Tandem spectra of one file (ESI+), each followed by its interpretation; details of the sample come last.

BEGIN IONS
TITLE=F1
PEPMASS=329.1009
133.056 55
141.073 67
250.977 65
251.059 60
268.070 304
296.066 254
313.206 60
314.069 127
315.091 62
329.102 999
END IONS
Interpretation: C18H17O6+; most likely C18H16O6 as [M+H]+. No structure assigned. Elutes at 368 s.

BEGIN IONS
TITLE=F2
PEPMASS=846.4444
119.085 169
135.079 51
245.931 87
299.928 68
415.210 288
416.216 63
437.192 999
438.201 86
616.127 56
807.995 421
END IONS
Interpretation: Tentative composition C48H64NO12+. This ion alone may not settle the call. (p = 0.70). Elutes at 369 s.
Fragment ions: m/z 119.085 C9H11+; m/z 135.079 C9H11O+; m/z 415.210 C24H31O6+; m/z 437.192 C26H29O6+

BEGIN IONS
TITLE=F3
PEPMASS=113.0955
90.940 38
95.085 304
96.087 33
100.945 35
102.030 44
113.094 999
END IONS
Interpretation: C7H13O+; most likely C7H12O as [M+H]+. No structure assigned. (p = 0.90). Elutes at 370 s.
Candidates for C7H12O [M+H]+, with the chance of each: 2-methylcyclohexanone, CC1CCCCC1=O, p=0.38; 5-Methyl-5-hexen-2-one, C=C(C)CCC(C)=O, p=0.04; something else, p=0.58
Fragment ions: m/z 95.085 C7H11+ (loss of H2O)

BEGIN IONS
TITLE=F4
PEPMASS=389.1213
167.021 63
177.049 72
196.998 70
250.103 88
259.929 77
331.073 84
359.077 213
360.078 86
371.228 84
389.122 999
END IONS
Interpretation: Tentative composition C20H21O8+. A better scan would help confirm this. Elutes at 373 s.

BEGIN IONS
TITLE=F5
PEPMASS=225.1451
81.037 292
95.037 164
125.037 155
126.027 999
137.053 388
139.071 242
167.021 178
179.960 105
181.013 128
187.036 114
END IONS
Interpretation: Composition C11H22NaO3+; not identified further. This ion alone may not settle the call. Some main peaks are unassigned, so the spectrum may be mixed. Elutes at 373 s.

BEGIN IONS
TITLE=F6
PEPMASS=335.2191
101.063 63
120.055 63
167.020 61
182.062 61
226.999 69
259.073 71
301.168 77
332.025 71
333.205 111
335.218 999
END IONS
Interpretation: Tentative composition C18H32NaO4+. A better scan would help confirm this. Elutes at 374 s.

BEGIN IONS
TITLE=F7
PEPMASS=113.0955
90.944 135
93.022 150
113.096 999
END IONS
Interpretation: Composition C7H13O+; not identified further. A better scan would help confirm this. Elutes at 375 s.

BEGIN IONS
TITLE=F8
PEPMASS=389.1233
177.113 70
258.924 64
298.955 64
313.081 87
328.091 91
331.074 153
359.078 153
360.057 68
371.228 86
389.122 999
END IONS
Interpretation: Tentative composition C20H21O8+. Elutes at 378 s.

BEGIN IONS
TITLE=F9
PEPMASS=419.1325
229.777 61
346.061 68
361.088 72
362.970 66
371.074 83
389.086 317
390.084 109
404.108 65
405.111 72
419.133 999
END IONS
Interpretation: C21H23O9+; most likely C21H22O9 as [M+H]+. No structure assigned. Elutes at 379 s.

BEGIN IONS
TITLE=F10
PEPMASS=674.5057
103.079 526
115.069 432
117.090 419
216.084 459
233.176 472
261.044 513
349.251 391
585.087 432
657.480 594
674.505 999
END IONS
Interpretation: Tentative composition C33H72NO12+. This ion alone may not settle the call. Some main peaks are unassigned, so the spectrum may be mixed. Elutes at 380 s.

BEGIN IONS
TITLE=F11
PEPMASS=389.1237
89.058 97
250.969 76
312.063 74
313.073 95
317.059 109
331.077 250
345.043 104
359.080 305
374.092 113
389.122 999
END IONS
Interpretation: Tentative composition C20H21O8+. A better scan would help confirm this. Elutes at 381 s.

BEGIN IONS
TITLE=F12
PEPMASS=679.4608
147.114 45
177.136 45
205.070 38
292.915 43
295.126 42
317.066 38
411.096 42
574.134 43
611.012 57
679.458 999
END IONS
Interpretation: Tentative composition C33H68NaO12+. This ion alone may not settle the call. Elutes at 381 s.

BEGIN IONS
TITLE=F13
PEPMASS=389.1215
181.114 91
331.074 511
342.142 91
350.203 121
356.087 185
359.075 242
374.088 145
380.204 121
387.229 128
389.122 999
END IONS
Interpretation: Tentative composition C20H21O8+. Elutes at 382 s.

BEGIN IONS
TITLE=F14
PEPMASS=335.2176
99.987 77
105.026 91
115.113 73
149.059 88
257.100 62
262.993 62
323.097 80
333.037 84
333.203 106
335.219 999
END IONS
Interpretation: Tentative composition C18H32NaO4+. A better scan would help confirm this. Elutes at 383 s.

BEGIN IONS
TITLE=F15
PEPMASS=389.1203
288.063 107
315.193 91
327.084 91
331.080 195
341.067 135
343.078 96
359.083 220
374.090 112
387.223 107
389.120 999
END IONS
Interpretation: Tentative composition C20H21O8+. A better scan would help confirm this. Elutes at 383 s.

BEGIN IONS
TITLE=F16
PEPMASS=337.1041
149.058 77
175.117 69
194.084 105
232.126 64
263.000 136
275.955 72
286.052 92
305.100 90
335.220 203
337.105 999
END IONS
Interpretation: Tentative composition C18H18NaO5+. This ion alone may not settle the call. Elutes at 384 s.

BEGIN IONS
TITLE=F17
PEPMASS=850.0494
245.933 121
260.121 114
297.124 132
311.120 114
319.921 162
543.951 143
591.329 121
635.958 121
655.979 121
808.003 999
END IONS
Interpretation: Mass differences fit C3H6 to 808.003. Elutes at 384 s.

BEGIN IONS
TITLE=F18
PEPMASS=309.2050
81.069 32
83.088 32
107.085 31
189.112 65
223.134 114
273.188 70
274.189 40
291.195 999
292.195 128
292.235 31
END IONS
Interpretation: C18H29O4+; most likely C18H28O4 as [M+H]+. No structure assigned. (p = 0.75). Elutes at 388 s.
Fragment ions: m/z 189.112 C9H17O4+; m/z 291.195 C18H27O3+ (loss of H2O)

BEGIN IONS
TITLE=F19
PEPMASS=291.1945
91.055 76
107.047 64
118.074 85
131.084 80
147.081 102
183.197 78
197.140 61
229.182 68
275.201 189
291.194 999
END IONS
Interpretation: Tentative composition C18H27O3+. Elutes at 390 s.

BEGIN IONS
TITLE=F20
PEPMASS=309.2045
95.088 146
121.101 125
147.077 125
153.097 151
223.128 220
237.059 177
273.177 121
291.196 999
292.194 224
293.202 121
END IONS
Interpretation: Tentative composition C18H29O4+. A better scan would help confirm this. Some main peaks are unassigned, so the spectrum may be mixed. Elutes at 390 s.

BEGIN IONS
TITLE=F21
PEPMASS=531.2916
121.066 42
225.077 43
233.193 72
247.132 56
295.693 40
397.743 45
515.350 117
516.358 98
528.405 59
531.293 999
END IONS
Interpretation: Not annotated. Elutes at 393 s.

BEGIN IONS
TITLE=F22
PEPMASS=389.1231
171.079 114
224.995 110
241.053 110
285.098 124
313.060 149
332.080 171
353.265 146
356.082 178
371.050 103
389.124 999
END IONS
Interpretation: Tentative composition C20H21O8+. Elutes at 395 s.

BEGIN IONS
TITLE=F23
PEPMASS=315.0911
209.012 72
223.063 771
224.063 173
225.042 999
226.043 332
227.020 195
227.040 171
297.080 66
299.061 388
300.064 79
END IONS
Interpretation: Reads as siloxane background ion. (p = 0.95). Elutes at 397 s.

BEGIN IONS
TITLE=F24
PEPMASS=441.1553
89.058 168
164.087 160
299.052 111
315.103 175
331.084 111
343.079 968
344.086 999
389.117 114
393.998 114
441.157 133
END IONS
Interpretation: Low-mass fragments fit 89.058 C4H9O2+. Often a marker: 89.058 (polyethylene glycol unit); isomers are possible. Elutes at 400 s.

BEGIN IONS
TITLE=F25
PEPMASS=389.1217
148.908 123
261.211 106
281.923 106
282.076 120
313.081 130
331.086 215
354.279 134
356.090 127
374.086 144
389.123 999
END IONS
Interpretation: Tentative composition C20H21O8+. Some main peaks are unassigned, so the spectrum may be mixed. Elutes at 401 s.

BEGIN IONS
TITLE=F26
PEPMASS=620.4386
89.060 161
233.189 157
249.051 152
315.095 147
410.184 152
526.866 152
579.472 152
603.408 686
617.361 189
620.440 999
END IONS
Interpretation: Mass differences fit NH3 to 603.408. Low-mass fragments fit 89.060 C4H9O2+. Often a marker: 89.060 (polyethylene glycol unit); isomers are possible. Elutes at 404 s.

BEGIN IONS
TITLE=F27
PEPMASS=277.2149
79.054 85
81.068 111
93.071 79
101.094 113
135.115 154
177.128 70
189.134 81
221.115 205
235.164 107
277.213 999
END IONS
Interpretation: Tentative composition C18H29O2+. Elutes at 406 s.

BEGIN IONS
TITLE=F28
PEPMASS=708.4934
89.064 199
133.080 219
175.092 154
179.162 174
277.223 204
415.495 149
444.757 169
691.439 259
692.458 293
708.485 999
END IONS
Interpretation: Tentative composition C36H70NO12+. A better scan would help confirm this. Some main peaks are unassigned, so the spectrum may be mixed. Elutes at 409 s.

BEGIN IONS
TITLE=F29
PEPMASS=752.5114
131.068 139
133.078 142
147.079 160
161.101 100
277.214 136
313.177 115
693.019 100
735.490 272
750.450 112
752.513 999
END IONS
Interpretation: No annotation. Elutes at 409 s.

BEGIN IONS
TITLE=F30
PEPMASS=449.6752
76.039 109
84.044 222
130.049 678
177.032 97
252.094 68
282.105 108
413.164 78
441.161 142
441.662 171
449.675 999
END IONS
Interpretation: Low-mass fragments fit 130.049 C5H8NO3+, 84.044 C4H6NO+, 76.039 C2H6NO2+. Often a marker: 84.044 (glutamate or glutamine fragment); isomers are possible. Elutes at 412 s.

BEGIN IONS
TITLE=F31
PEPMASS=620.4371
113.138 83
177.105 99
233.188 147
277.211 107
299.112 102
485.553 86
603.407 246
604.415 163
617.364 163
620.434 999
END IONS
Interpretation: Composition C32H62NO10+; not identified further. A better scan would help confirm this. Elutes at 416 s.

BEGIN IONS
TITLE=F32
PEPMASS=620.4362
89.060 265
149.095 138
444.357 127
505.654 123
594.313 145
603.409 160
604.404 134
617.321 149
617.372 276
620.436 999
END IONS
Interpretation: Composition C32H62NO10+; not identified further. A better scan would help confirm this. Elutes at 416 s.

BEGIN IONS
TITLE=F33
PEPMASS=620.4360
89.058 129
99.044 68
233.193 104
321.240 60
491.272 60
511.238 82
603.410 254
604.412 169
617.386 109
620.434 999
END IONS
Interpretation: Composition C32H62NO10+; not identified further. A better scan would help confirm this. Elutes at 417 s.

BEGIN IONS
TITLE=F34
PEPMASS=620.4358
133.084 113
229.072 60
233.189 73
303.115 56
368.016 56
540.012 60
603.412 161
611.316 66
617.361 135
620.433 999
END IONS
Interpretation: Tentative composition C32H62NO10+. Elutes at 418 s.

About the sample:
Source: Citrus sinensis
MS platform: maXis 4G
Material: leaf
Extract: ethanol (100%)
Dataset: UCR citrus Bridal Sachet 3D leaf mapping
Tags: citrus, orange, HLB, greening, leaf
